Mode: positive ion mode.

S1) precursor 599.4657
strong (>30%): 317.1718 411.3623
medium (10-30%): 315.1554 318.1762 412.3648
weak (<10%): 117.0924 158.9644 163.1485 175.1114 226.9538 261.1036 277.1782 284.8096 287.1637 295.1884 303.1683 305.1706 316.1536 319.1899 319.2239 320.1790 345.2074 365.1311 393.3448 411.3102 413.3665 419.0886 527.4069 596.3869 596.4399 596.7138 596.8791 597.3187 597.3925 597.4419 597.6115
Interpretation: Tentative composition C38H63O5+. A better scan would help confirm this. Retention 9.2 min.

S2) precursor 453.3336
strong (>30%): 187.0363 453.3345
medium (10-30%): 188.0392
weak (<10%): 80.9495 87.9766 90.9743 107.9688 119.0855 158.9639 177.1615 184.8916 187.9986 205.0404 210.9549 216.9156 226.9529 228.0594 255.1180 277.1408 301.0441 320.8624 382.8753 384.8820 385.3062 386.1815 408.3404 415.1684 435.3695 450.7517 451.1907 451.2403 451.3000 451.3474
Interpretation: Tentative composition C30H45O3+. A better scan would help confirm this. Retention 9.2 min.

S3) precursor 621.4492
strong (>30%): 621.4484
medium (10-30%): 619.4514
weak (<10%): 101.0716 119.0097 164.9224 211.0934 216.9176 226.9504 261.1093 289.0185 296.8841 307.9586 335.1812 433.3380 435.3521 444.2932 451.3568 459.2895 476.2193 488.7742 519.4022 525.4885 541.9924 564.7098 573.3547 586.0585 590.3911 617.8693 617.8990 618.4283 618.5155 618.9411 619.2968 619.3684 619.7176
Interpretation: Tentative composition C38H62NaO5+. Another ion of the same compound would help confirm this. Retention 9.1 min.

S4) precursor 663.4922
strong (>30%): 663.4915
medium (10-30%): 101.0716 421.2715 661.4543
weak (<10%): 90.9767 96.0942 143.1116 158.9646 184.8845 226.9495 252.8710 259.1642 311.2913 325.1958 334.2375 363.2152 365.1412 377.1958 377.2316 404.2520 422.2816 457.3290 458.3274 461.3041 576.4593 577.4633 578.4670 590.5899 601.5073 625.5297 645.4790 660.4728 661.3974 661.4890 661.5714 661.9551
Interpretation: Tentative composition C36H68N2NaO7+. A better scan would help confirm this. Retention 9.2 min.

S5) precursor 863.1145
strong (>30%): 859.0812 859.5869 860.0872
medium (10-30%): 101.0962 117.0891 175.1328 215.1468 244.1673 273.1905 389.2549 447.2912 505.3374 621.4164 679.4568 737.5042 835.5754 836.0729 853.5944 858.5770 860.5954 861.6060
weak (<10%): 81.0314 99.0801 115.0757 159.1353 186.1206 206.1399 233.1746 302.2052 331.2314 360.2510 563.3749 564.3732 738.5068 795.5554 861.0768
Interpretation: Small ions: 115.0757 C6H11O2+, 101.0962 C6H13O+. Retention 9.1 min.

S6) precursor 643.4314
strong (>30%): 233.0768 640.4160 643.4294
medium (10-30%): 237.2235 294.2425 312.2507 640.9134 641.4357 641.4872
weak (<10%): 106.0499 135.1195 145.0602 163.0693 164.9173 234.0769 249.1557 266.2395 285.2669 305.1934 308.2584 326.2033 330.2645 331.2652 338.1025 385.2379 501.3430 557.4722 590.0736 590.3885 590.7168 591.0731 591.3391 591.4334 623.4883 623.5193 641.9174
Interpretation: Small ions: 145.0602 C5H9N2O3+, 106.0499 C3H8NO3+. Retention 9.2 min.

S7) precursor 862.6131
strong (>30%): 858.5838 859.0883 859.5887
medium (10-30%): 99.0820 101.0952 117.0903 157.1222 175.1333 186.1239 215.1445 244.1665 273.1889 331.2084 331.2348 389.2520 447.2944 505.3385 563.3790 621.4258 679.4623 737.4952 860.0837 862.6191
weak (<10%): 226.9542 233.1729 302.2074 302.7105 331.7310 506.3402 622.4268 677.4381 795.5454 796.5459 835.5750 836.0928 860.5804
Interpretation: Small ions: 157.1222 C9H17O2+. Retention 9.1 min.

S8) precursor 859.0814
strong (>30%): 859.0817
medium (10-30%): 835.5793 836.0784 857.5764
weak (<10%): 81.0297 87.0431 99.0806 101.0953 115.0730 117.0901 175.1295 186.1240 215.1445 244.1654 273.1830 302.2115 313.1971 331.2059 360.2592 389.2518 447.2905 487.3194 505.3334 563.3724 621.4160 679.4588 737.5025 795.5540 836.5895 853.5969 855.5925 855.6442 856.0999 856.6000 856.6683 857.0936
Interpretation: Small ions: 99.0806 C6H11O+, 87.0431 C4H7O2+. Retention 9.2 min.

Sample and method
Species: Homo sapiens
Instrument: maXis
Preparation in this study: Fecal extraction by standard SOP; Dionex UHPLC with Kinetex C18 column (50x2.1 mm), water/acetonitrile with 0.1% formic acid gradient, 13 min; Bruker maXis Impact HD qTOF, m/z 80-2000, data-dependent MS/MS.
Material: feces
Data set: Danone fermentation study
